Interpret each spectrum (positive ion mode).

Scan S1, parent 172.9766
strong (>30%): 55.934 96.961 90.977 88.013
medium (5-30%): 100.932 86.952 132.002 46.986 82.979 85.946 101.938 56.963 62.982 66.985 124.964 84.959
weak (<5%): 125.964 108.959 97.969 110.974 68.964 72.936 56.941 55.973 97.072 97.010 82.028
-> Likely inorganic or metal-containing ion. (p = 0.80). Retention time: 0.8 min.

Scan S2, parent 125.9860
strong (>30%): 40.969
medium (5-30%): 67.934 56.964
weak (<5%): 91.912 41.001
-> Likely inorganic or metal-containing ion. (p = 0.80). Retention time: 0.8 min.

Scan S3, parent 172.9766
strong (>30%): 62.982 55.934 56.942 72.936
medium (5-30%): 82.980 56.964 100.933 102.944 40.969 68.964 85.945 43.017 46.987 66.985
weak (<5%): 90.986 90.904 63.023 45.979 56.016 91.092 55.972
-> Likely inorganic or metal-containing ion. (p = 0.80). Retention time: 0.7 min.

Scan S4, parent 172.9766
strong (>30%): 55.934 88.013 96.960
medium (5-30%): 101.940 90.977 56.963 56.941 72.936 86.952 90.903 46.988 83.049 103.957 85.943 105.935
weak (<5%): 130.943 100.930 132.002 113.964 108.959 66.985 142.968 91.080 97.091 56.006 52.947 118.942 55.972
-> Likely inorganic or metal-containing ion. (p = 0.80). Retention time: 0.8 min.

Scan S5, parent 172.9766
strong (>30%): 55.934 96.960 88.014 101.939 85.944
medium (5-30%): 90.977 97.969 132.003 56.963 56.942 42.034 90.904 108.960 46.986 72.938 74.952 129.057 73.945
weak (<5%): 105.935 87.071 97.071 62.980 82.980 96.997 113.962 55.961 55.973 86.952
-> Likely inorganic or metal-containing ion. (p = 0.80). Retention time: 0.8 min.

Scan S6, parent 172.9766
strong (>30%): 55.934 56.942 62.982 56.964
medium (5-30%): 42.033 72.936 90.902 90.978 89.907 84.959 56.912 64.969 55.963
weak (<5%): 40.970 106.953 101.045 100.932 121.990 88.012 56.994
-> Likely inorganic or metal-containing ion. (p = 0.80). Retention time: 0.7 min.

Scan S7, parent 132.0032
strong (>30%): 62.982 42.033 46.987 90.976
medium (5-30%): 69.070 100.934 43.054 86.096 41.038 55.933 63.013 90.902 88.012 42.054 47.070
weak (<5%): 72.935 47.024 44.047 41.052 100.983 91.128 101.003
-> Likely inorganic or metal-containing ion. (p = 0.80). Retention time: 0.7 min.

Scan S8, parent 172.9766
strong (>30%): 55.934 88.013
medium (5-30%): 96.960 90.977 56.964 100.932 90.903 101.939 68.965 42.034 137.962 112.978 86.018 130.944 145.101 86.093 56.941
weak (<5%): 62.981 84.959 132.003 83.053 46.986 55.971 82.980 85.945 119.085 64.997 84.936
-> Likely inorganic or metal-containing ion. (p = 0.80). Retention time: 0.7 min.

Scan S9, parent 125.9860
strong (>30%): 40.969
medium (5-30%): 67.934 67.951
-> Likely inorganic or metal-containing ion. This scan alone may not settle the call. (p = 0.62). Retention time: 0.7 min.

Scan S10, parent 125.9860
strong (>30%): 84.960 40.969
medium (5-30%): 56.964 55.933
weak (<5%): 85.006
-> Likely inorganic or metal-containing ion. (p = 0.80). Retention time: 0.7 min.

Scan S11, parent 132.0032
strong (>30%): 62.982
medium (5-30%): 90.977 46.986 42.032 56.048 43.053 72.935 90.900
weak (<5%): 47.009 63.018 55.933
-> Likely inorganic or metal-containing ion. (p = 0.80). Retention time: 0.8 min.

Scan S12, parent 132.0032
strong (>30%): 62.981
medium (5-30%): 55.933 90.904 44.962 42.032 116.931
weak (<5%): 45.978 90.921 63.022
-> Likely inorganic or metal-containing ion. (p = 0.80). Retention time: 0.8 min.

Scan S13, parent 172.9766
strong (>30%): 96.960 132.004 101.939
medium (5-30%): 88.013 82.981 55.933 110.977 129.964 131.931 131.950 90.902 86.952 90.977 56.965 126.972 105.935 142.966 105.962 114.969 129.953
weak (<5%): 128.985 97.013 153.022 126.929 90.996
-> Likely inorganic or metal-containing ion. (p = 0.80). Retention time: 0.7 min.

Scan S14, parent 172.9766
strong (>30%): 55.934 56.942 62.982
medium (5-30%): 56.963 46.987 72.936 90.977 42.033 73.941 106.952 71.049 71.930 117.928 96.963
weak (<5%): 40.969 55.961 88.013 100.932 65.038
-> Likely inorganic or metal-containing ion. (p = 0.80). Retention time: 0.8 min.

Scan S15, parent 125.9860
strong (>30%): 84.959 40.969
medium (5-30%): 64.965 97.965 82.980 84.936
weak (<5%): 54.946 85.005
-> Likely inorganic or metal-containing ion. (p = 0.80). Retention time: 0.8 min.

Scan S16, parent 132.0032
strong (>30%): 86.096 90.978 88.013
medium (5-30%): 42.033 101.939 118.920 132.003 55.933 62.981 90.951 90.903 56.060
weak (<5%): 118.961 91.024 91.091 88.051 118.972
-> Likely salt cluster ion: C3H4NO2Na2+. This scan alone may not settle the call. (p = 0.95). Retention time: 0.7 min.

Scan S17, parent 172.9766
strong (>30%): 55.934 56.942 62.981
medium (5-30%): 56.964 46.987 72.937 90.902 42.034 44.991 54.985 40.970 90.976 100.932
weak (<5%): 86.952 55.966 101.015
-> Likely inorganic or metal-containing ion. (p = 0.80). Retention time: 0.8 min.

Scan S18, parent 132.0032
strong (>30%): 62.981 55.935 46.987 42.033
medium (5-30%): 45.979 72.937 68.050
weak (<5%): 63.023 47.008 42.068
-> Likely inorganic or metal-containing ion. (p = 0.80). Retention time: 0.7 min.

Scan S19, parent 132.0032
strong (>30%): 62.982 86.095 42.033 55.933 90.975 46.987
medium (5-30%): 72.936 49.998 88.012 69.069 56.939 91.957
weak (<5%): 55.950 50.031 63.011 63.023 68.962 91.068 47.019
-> Likely inorganic or metal-containing ion. (p = 0.80). Retention time: 0.8 min.

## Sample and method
Source: Thapsia garganica
Preparation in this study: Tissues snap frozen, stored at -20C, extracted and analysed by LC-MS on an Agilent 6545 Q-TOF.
Title: Thapsia Chemical Defense
MassIVE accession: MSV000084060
